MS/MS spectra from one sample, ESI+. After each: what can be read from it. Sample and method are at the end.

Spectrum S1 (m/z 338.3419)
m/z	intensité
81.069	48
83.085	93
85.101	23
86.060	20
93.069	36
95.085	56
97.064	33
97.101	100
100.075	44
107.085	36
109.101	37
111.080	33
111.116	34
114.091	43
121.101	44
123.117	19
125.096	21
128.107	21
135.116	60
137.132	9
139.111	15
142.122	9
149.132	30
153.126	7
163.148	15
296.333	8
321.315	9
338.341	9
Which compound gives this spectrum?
Fragments: 97.101 C7H13+, 83.085 C6H11+. Likely formula C22H43NO ([M+H]+, ion C22H44NO+). Likely class: Fatty Acyls. RT 1012 s.

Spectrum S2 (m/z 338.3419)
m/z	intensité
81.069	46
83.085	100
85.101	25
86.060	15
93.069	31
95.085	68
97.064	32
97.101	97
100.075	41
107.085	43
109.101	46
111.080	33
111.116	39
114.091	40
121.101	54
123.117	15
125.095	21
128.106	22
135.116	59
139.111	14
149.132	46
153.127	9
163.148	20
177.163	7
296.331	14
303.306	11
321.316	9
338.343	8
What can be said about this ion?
Losses from the precursor: C2H2O to 296.331. Fragment formulas: 97.101 C7H13+, 83.085 C6H11+. Likely formula C22H43NO ([M+H]+, ion C22H44NO+). Likely class: Fatty Acyls. RT 1002 s.

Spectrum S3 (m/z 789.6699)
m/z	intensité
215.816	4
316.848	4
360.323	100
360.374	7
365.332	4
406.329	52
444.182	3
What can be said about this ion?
Tentative composition C46H90N2NaO6+. This ion alone may not settle the call. RT 1026 s.

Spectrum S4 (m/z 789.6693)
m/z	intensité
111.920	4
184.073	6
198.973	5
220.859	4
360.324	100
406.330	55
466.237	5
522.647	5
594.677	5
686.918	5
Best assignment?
Tentative composition C46H90N2NaO6+. This ion alone may not settle the call. RT 1023 s.

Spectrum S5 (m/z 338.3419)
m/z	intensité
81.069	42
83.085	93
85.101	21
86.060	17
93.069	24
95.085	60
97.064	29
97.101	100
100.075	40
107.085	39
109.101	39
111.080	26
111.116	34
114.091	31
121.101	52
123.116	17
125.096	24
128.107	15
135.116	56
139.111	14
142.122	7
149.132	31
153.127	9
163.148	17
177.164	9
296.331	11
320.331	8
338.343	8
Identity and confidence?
Losses from the precursor: C2H2O to 296.331. Likely formula C22H43NO ([M+H]+, ion C22H44NO+). Likely class: Fatty Acyls. RT 1005 s.

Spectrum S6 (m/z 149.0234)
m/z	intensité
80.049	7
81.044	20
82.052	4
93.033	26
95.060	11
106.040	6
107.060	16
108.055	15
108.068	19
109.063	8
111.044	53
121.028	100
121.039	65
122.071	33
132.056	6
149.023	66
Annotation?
Losses from the precursor: CO to 121.028. The ion is C8H5O3+. Some main peaks are unassigned, so the spectrum may be mixed. RT 983 s.

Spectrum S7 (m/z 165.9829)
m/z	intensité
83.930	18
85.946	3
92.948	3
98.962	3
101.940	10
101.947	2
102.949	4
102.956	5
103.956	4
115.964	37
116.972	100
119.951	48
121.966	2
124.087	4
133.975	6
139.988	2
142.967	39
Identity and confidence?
Reads as inorganic or metal-containing ion. RT 1041 s.

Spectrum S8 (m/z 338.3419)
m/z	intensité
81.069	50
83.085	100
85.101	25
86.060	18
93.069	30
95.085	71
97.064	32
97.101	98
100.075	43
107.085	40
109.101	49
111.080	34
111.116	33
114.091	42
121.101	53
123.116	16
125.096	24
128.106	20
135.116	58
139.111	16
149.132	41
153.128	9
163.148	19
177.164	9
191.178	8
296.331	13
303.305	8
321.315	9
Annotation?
Losses from the precursor: C2H2O to 296.331. Likely formula C22H43NO ([M+H]+, ion C22H44NO+). Likely class: Fatty Acyls. RT 995 s.

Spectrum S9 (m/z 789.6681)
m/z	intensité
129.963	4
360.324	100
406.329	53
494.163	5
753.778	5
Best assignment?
Likely formula C23H45NO3 ([2M+Na]+, ion C46H90N2NaO6+). This ion alone may not settle the call. RT 1035 s.

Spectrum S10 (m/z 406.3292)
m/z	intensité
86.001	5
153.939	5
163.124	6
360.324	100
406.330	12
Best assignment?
Tentative composition C23H45NNaO3+. RT 1016 s.

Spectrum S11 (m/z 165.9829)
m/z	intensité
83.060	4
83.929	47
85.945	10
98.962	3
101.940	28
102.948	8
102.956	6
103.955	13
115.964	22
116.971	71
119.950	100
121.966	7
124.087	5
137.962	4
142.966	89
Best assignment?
Reads as inorganic or metal-containing ion. RT 1045 s.

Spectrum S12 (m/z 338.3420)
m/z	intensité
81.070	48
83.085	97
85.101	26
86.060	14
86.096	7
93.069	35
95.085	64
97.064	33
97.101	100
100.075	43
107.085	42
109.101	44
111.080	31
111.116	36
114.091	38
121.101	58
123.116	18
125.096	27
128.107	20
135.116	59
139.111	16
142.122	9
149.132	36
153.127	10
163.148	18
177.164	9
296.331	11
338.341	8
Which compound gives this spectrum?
Losses from the precursor: C2H2O to 296.331. Fragment formulas: 97.101 C7H13+, 95.085 C7H11+, 83.085 C6H11+. Likely formula C22H43NO ([M+H]+, ion C22H44NO+). Likely class: Fatty Acyls. RT 992 s.

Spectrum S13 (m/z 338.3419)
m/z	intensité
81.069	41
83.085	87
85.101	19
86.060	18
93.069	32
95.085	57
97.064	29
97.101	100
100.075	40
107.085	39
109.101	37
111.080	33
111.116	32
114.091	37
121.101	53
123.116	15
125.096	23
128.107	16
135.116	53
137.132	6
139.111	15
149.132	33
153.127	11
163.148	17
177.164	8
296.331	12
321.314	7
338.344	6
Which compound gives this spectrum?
Losses from the precursor: C2H2O to 296.331. Likely formula C22H43NO ([M+H]+, ion C22H44NO+). Likely class: Fatty Acyls. RT 985 s.

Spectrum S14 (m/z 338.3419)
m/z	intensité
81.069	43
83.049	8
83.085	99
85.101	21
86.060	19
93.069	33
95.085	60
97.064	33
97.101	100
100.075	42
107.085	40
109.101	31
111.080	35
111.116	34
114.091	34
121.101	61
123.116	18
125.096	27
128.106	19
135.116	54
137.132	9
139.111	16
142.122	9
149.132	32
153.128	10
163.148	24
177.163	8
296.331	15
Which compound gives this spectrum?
Losses from the precursor: C2H2O to 296.331. Main product ions: 121.101 C9H13+, 97.101 C7H13+, 83.085 C6H11+. Likely formula C22H43NO ([M+H]+, ion C22H44NO+). RT 999 s.

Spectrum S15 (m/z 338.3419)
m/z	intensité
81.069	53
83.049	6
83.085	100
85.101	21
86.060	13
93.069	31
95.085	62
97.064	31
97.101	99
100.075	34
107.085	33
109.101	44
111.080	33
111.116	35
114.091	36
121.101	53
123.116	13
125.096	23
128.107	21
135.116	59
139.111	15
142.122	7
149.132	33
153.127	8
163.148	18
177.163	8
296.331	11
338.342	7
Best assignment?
Assigned ions: 97.101 C7H13+, 95.085 C7H11+, 83.085 C6H11+. Likely formula C22H43NO ([M+H]+, ion C22H44NO+). Likely class: Fatty Acyls. RT 988 s.

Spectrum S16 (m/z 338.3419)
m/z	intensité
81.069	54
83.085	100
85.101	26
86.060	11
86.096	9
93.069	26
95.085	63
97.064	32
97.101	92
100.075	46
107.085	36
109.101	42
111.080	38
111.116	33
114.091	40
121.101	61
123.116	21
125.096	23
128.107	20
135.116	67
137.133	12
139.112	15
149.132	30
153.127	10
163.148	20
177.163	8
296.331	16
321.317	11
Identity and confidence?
Likely formula C22H43NO ([M+H]+, ion C22H44NO+). Likely class: Fatty Acyls. RT 1009 s.

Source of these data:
Instrument: Orbitrap Fusion
Method: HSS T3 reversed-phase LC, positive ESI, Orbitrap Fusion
Run type: blank
Study: Sorghum Root Metabolomics
Accession: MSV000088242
